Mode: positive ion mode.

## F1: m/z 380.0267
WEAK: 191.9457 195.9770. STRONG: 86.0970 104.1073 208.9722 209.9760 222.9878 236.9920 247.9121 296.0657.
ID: Fragments with one fitting formula: 104.1073 C5H14NO+, 86.0970 C5H12N+. Formula: undetermined. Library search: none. RT = 0.2 min

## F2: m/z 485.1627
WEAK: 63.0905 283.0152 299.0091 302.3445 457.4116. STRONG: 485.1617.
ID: Ion formula C20H30NaO12+; adduct and structure open. Another ion of the same compound would help confirm this. RT = 0.7 min

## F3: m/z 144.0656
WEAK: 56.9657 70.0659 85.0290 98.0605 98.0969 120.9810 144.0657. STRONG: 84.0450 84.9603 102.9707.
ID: Ion formula C6H10NO3+; adduct and structure open. Another ion of the same compound would help confirm this. Some main peaks are unassigned, so the spectrum may be mixed. RT = 0.8 min

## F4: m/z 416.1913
WEAK: 85.0290 163.0388 [C9H7O3+] 179.0701 [C10H11O3+] 237.1121 [C13H17O4+ (loss of C6H13NO5)]. STRONG: 58.0659 [C3H8N+] 76.0764 [C3H10NO+] 137.0597 [C8H9O2+] 236.1278 [C13H18NO3+ (loss of C6H12O6)] 254.1383 [C13H20NO4+ (loss of C6H10O5)].
ID: Ion formula probably C19H30NO9+. RT = 0.9 min.
Ranked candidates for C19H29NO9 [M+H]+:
0.10 Pterocereine, COc1cc2c(c(OC3OC(CO)C(O)C(O)C3O)c1OC)CCN(C)C2CO
0.90 other

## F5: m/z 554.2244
WEAK: 91.9628 114.0888 129.0694 [C10H9+] 153.0539 157.0647 [C11H9O+] 165.0544 [C9H9O3+] 175.0759 [C11H11O2+] 175.1033 177.0548 [C10H9O3+] 189.0910 [C12H13O2+] 191.0707 [C11H11O3+] 209.0799 210.1482 219.0803 [C16H11O+] 221.0814 [C12H13O4+] 251.0907 286.0851 327.1238 [C19H19O5+] 337.6778 339.1244 441.9593. STRONG: 81.0342 [C5H5O+] 137.0596 [C8H9O2+] 151.0390 [C8H7O3+] 203.0694 205.0859 [C12H13O3+] 233.0805 [C13H13O4+] 357.1331 [C20H21O6+ (loss of C6H15NO6)] 375.1435 [C20H23O7+ (loss of C6H13NO5)].
ID: [M+NH4]+ of C26H32O12; a weak lead is COc1cc(C2OCC(C(=O)c3ccc(OC4OC(CO)C(O)C(O)C4O)c(OC)c3)C2CO)ccc1O or something close to it. Class: Lignan glycosides. RT = 1.4 min.
Ranked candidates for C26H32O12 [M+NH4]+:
0.28 1-Hydroxypinoresinol 1-O-glucoside, COc1cc(C2OCC3(OC4OC(CO)C(O)C(O)C4O)C(c4ccc(O)c(OC)c4)OCC23)ccc1O
0.10 COc1cc(C2OCC(C(=O)c3ccc(OC4OC(CO)C(O)C(O)C4O)c(OC)c3)C2CO)ccc1O
0.04 4beta-[(beta-glucopyranosyl)hydroxy]-pinoresinol, COc1cc(C2OC(OC3OC(CO)C(O)C(O)C3O)C3C(c4ccc(O)c(OC)c4)OCC23)ccc1O
0.04 COc1cc(C(=O)C2COC(c3ccc(OC4OC(CO)C(O)C(O)C4O)c(OC)c3)C2CO)ccc1O
0.54 other

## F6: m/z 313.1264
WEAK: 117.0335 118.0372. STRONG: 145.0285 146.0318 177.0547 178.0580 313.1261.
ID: Ion formula C18H18NO4+; adduct and structure open. What was isolated is the M+1 isotope of that ion. RT = 1.5 min

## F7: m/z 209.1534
WEAK: 69.0704 [C5H9+ (loss of C8H12O2)] 79.0549 [C6H7+ (loss of C7H14O2)] 81.0703 [C6H9+ (loss of C7H12O2)] 83.0495 [C5H7O+ (loss of C8H14O)] 85.9635 93.0704 [C7H9+ (loss of C6H12O2)] 111.0804 [C7H11O+ (loss of C6H10O)] 123.0802 [C8H11O+ (loss of C5H10O)] 131.0854 [C10H11+ (loss of C3H10O2)] 135.1169 [C10H15+ (loss of C3H6O2)] 145.0005 153.0909 [C9H13O2+ (loss of C4H8)] 162.0069 163.1481 [C12H19+ (loss of CH2O2)] 203.9377 209.1534 [C13H21O2+ (precursor)]. STRONG: 84.9602 95.0859 [C7H11+ (loss of C6H10O2)] 102.9705 107.0859 [C8H11+ (loss of C5H10O2)] 109.0652 [C7H9O+ (loss of C6H12O)] 109.1015 [C8H13+ (loss of C5H8O2)] 120.9807 121.0648 [C8H9O+ (loss of C5H12O)] 121.1011 [C9H13+ (loss of C4H8O2)] 133.1010 [C10H13+ (loss of C3H8O2)] 135.0804 [C9H11O+ (loss of C4H10O)] 137.0960 [C9H13O+ (loss of C4H8O)] 143.9968 149.0597 149.1324 [C11H17+ (loss of C2H4O2)] 151.1115 [C10H15O+ (loss of C3H6O)] 163.0386 165.1270 [C11H17O+ (loss of C2H4O)] 173.1329 [C13H17+ (loss of 2 H2O)] 191.1427 [C13H19O+ (loss of H2O)].
ID: C13H21O2+; most likely C13H20O2 as [M+H]+. No structure assigned. RT = 2.2 min.
Ranked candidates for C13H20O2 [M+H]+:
0.10 CC(=O)C=CC12OC1(C)CCCC2(C)C
0.06 CC(=O)C=CC1C(C)=CC(O)CC1(C)C
0.84 other

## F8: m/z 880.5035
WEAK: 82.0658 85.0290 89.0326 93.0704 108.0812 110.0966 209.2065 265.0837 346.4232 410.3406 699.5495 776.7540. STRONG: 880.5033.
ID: Fragments with one fitting formula: 110.0966 C7H12N+, 108.0812 C7H10N+, 93.0704 C7H9+, 85.0290 C4H5O2+, 82.0658 C5H8N+. Formula: undetermined. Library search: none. RT = 2.3 min

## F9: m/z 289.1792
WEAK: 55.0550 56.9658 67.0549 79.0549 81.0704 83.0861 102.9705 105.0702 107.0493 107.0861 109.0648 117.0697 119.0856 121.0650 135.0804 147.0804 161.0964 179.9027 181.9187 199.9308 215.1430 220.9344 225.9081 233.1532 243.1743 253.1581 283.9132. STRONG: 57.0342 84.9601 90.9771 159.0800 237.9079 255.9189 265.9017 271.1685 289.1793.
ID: Ion formula probably C18H25O3+. RT = 3.3 min

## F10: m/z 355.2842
WEAK: 55.0554 57.0345 [C3H5O+] 71.0864 [C5H11+] 91.0550 [C7H7+] 97.0656 [C6H9O+] 105.0707 [C8H9+] 137.1328 [C10H17+] 147.1175 [C11H15+] 163.1489 [C12H19+ (loss of C9H20O4)] 165.1639 [C12H21+ (loss of C9H18O4)] 175.1486 [C13H19+ (loss of C8H20O4)] 179.1800 [C13H23+ (loss of C8H16O4)] 189.1643 [C14H21+ (loss of C7H18O4)] 355.2857 [C21H39O4+ (precursor)]. STRONG: 57.0709 [C4H9+] 67.0553 [C5H7+] 69.0709 [C5H9+] 79.0552 [C6H7+] 81.0709 [C6H9+] 83.0868 93.0707 [C7H9+] 95.0865 [C7H11+] 97.1020 [C7H13+] 107.0864 [C8H11+] 109.1019 [C8H13+] 119.0860 [C9H11+] 121.1018 [C9H13+] 123.1175 [C9H15+] 133.1019 [C10H13+] 135.1174 [C10H15+] 149.1330 [C11H17+] 161.1328 [C12H17+ (loss of C9H22O4)] 245.2265 [C18H29+ (loss of C3H10O4)] 263.2379 [C18H31O+ (loss of C3H8O3)] 308.9013 337.2753 [C21H37O3+ (loss of H2O)].
ID: C21H39O4+; most likely C21H38O4 as [M+H]+. No structure assigned. RT = 4.4 min

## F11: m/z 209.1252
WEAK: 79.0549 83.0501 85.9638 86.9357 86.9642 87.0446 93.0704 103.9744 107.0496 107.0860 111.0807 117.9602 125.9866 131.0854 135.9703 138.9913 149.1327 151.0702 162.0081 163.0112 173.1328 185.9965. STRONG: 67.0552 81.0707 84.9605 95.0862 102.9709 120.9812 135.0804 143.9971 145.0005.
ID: Fragments with one fitting formula: 149.1327 C11H17+, 95.0862 C7H11+, 81.0707 C6H9+, 67.0552 C5H7+. Formula: undetermined. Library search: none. RT = 4.5 min

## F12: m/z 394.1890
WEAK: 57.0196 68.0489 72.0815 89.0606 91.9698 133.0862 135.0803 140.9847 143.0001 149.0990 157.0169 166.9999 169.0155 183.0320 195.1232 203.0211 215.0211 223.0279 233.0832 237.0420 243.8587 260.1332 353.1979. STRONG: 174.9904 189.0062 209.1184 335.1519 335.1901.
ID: Fragments with one fitting formula: 133.0862 C6H13O3+, 89.0606 C4H9O2+, 72.0815 C4H10N+, 68.0489 C4H6N+. Formula: undetermined. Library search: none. RT = 4.5 min

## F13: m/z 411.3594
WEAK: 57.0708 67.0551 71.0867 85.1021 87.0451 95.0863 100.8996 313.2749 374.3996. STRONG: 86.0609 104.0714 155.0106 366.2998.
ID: Ranked ion formulas (unconfirmed): C24H47N2O3+ (score 0.68, explains 72%). Top candidate: [M+H]+ of C24H46N2O3. Under C24H47N2O3+: fragments: 366.2998 C22H40NO3+, 313.2749 C19H37O3+, 104.0714 C4H10NO2+, 95.0863 C7H11+, 87.0451 C4H7O2+, 86.0609 C4H8NO+, 85.1021 C6H13+, 71.0867 C5H11+, 67.0551 C5H7+, 57.0708 C4H9+. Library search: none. RT = 5.2 min

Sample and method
Sample origin: Solanum tuberosum
Instrument: Orbitrap
Sample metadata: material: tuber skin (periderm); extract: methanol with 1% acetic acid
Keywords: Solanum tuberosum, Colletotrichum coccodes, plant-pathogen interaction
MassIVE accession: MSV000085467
